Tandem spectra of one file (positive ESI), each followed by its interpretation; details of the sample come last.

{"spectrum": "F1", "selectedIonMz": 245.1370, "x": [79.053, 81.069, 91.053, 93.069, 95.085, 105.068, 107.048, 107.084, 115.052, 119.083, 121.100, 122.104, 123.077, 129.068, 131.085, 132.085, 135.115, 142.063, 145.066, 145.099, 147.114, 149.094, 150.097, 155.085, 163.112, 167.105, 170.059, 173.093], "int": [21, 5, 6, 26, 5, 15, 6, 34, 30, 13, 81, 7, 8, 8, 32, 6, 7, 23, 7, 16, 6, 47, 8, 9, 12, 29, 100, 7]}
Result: Ion C12H21O5+, likely [M+H]+ of C12H20O5; structure open. Retention 3.7 min.

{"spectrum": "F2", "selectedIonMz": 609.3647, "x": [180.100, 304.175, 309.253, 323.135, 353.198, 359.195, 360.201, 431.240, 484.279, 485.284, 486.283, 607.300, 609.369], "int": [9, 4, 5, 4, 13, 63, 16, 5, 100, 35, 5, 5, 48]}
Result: Best ion formula, uncertain: C34H49N4O6+. Likely class: Tetrapyrroles and derivatives. Retention 4.5 min.

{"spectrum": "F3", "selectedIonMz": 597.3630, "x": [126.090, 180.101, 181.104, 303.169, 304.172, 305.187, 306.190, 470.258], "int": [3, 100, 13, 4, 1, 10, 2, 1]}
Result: [M+H]+ of C33H48N4O6, probably Stercobilinogen, CCC1C(=O)NC(Cc2[nH]c(Cc3[nH]c(CC4NC(=O)C(C)C4CC)c(C)c3CCC(=O)O)c(CCC(=O)O)c2C)C1C. Likely class: Tetrapyrroles and derivatives. Retention 5.3 min.
Ranked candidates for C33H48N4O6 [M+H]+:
- Stercobilinogen, CCC1C(=O)NC(Cc2[nH]c(Cc3[nH]c(CC4NC(=O)C(C)C4CC)c(C)c3CCC(=O)O)c(CCC(=O)O)c2C)C1C, p=72%
- other, p=28%

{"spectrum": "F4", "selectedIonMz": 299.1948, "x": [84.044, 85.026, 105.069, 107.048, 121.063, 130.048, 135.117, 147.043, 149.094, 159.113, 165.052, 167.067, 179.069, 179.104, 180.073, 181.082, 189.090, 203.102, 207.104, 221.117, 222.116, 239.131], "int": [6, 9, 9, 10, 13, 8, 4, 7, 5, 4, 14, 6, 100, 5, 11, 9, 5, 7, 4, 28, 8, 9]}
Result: By mass alone: 130.048 C5H8NO3+, 105.069 C8H9+, 84.044 C4H6NO+. Formula: undetermined. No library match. Retention 4.4 min.

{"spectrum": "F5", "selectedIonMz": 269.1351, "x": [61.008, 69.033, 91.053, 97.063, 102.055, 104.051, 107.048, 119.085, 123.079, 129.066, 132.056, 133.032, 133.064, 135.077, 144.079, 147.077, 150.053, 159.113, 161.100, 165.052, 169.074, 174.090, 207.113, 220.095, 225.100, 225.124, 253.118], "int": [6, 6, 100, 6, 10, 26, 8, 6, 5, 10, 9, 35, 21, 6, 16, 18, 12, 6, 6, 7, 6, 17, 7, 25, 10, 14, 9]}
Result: By mass alone: 119.085 C9H11+, 102.055 C4H8NO2+, 91.053 C7H7+. Formula: undetermined. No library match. Retention 3.8 min.

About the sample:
Species: Homo sapiens
Mass spectrometer: maXis
Run details: treatment: shipping simulation; material: urine
Project: Urine Storage Study 5.16.22
Tags: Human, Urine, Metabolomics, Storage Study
